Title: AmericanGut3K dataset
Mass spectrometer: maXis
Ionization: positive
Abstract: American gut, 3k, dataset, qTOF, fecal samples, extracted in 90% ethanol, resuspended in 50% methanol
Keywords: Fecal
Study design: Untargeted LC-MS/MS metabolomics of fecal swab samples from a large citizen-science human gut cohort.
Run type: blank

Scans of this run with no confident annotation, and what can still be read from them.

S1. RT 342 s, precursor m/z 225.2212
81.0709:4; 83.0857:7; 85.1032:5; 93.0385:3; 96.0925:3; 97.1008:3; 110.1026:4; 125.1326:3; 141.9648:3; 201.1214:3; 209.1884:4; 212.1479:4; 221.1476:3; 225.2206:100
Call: Tentative composition C15H29O+.

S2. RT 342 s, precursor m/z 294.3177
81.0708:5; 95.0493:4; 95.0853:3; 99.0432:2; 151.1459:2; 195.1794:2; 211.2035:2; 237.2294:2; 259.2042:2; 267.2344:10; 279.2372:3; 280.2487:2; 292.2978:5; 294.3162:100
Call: Formula: undetermined. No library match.

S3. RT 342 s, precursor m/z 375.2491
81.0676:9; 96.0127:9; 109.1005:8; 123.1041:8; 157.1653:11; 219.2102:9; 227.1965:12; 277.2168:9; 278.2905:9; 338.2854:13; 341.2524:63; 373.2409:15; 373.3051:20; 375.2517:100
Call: By mass alone: 109.1005 C8H13+. Formula: undetermined. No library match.

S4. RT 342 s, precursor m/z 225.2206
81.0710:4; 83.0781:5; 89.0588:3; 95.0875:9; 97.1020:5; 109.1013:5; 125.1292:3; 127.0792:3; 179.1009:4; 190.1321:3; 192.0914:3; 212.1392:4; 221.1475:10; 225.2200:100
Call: Tentative composition C15H29O+. This scan alone may not settle the call.

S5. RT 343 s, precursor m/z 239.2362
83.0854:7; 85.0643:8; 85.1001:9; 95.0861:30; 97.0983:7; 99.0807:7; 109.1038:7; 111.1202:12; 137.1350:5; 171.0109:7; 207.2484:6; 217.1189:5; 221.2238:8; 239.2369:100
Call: The ion is C16H31O+.

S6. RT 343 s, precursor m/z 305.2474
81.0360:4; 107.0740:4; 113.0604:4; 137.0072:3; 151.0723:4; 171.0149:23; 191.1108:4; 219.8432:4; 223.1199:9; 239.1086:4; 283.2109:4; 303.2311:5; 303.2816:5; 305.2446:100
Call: Tentative composition C20H33O2+.

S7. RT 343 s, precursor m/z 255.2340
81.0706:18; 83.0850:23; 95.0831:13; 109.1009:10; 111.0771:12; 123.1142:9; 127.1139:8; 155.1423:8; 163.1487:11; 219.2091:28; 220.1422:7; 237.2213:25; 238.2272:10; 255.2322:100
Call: By mass alone: 81.0706 C6H9+. Formula: undetermined. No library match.

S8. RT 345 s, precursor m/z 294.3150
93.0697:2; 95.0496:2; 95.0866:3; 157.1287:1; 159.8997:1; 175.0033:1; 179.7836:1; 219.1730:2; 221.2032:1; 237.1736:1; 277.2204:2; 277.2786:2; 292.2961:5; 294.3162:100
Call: Tentative composition C20H40N+.

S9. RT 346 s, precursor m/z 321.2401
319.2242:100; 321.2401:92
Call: Tentative composition C20H33O3+. This scan alone may not settle the call.

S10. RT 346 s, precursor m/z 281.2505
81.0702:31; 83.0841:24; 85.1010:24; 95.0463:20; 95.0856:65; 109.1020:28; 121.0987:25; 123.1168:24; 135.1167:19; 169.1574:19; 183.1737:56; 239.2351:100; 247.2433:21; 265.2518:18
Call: By mass alone: 81.0702 C6H9+. Formula: undetermined. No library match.

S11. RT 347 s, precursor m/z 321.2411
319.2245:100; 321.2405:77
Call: Tentative composition C20H33O3+. This scan alone may not settle the call.

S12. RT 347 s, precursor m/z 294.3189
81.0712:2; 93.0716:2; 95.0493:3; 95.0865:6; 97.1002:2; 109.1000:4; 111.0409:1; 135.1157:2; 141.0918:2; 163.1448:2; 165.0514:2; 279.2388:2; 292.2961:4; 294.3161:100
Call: Formula: undetermined. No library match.

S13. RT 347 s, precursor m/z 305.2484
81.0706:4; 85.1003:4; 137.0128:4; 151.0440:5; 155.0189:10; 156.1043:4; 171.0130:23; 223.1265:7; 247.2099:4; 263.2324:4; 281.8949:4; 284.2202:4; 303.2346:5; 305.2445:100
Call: By mass alone: 85.1003 C6H13+, 81.0706 C6H9+. Formula: undetermined. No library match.

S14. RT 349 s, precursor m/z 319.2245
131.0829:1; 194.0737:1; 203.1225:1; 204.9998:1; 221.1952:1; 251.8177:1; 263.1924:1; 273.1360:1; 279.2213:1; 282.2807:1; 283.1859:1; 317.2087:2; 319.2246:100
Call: Tentative composition C20H31O3+. This scan alone may not settle the call.

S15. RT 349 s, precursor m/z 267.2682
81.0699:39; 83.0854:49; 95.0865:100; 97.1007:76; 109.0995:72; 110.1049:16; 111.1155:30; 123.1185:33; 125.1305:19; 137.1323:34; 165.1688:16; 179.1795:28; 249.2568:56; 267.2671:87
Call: Tentative composition C18H35O+. This scan alone may not settle the call.
Fragment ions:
267.2671: C18H35O+ precursor
249.2568: C18H33+ (loss of H2O)
179.1795: C13H23+ (loss of C5H12O)
137.1323: C10H17+ (loss of C8H18O)
111.1155: C8H15+ (loss of C10H20O)
97.1007: C7H13+ (loss of C11H22O)
83.0854: C6H11+ (loss of C12H24O)
81.0699: C6H9+ (loss of C12H26O)

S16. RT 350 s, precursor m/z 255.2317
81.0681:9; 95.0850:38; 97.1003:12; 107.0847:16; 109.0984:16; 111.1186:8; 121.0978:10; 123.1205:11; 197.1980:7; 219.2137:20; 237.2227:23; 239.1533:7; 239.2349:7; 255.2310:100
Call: The ion is C16H31O2+.

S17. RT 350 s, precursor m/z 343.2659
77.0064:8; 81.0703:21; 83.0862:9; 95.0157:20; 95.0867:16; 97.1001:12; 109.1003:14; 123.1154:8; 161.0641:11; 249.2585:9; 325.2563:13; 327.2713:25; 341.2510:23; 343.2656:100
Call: Mass differences fit H2O to 325.2563. By mass alone: 109.1003 C8H13+, 97.1001 C7H13+, 83.0862 C6H11+, 81.0703 C6H9+. Tentative formulas, best first: C20H39O2S+, score 0.12. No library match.

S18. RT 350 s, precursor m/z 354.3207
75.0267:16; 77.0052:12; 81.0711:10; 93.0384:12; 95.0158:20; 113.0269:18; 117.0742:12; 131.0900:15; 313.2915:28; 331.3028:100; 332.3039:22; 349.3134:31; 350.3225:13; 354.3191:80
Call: Formula: undetermined. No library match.

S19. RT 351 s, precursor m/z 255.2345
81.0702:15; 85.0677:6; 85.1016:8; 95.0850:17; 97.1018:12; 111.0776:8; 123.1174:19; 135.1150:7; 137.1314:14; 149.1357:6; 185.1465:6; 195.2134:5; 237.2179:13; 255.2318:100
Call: Mass differences fit C2H4O2 to 195.2134. By mass alone: 97.1018 C7H13+. Formula: undetermined. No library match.

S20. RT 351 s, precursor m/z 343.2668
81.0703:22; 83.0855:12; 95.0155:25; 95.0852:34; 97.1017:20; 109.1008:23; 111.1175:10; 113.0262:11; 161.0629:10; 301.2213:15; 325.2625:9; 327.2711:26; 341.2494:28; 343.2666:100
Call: By mass alone: 111.1175 C8H15+, 109.1008 C8H13+, 97.1017 C7H13+, 95.0852 C7H11+, 83.0855 C6H11+, 81.0703 C6H9+. Tentative formulas, best first: C20H39O2S+, score 0.09. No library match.

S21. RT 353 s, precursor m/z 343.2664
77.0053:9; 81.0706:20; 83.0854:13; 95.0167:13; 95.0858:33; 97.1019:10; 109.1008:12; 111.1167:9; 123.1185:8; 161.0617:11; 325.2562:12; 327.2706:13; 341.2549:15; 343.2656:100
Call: Mass differences fit H2O to 325.2562. By mass alone: 111.1167 C8H15+, 109.1008 C8H13+, 97.1019 C7H13+, 95.0858 C7H11+, 83.0854 C6H11+, 81.0706 C6H9+. Formula: undetermined. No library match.

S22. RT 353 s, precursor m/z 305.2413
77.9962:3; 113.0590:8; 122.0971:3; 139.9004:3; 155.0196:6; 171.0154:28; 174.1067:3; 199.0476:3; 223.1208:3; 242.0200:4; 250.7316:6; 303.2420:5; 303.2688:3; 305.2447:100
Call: Formula: undetermined. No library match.

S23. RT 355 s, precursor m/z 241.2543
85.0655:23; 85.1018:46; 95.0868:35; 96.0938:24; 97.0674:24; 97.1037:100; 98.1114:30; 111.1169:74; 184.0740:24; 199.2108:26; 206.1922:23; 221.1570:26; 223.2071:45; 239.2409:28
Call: By mass alone: 111.1169 C8H15+, 85.1018 C6H13+, 85.0655 C5H9O+. Formula: undetermined. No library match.

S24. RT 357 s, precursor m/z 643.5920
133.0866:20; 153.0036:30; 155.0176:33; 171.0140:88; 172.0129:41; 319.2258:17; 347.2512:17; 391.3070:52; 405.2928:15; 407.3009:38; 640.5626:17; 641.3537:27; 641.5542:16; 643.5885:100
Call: By mass alone: 133.0866 C6H13O3+. Formula: undetermined. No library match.

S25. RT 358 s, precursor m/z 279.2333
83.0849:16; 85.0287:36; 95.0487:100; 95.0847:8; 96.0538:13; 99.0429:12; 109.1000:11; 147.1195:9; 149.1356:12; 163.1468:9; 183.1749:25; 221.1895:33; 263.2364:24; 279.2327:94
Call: The ion is C18H31O2+. This scan alone may not settle the call.
Fragment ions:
279.2327: C18H31O2+ precursor
221.1895: C15H25O+ (loss of C3H6O)
183.1749: C12H23O+ (loss of C6H8O)
163.1468: C12H19+ (loss of C6H12O2)
109.1000: C8H13+ (loss of C10H18O2)
99.0429: C5H7O2+ (loss of C13H24)
95.0847: C7H11+ (loss of C11H20O2)
95.0487: C6H7O+ (loss of C12H24O)
85.0287: C4H5O2+ (loss of C14H26)
83.0849: C6H11+ (loss of C12H20O2)

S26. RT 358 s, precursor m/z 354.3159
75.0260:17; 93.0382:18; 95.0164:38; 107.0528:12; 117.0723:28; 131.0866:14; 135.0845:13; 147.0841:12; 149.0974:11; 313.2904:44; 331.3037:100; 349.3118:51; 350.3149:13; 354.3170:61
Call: Formula: undetermined. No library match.

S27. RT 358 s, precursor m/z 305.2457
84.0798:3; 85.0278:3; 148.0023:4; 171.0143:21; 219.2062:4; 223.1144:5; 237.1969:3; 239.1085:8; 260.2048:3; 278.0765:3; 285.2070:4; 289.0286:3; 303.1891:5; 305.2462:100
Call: By mass alone: 85.0278 C4H5O2+, 84.0798 C5H10N+. Formula: undetermined. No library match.

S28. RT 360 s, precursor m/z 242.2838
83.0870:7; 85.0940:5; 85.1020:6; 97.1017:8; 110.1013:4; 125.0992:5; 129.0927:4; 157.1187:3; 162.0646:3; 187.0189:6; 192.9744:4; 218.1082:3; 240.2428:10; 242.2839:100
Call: Tentative composition C16H36N+.

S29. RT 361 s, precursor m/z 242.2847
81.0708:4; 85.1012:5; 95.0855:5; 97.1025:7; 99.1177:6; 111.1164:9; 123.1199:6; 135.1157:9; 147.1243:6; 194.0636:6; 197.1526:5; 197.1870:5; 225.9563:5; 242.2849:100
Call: Tentative composition C16H36N+.
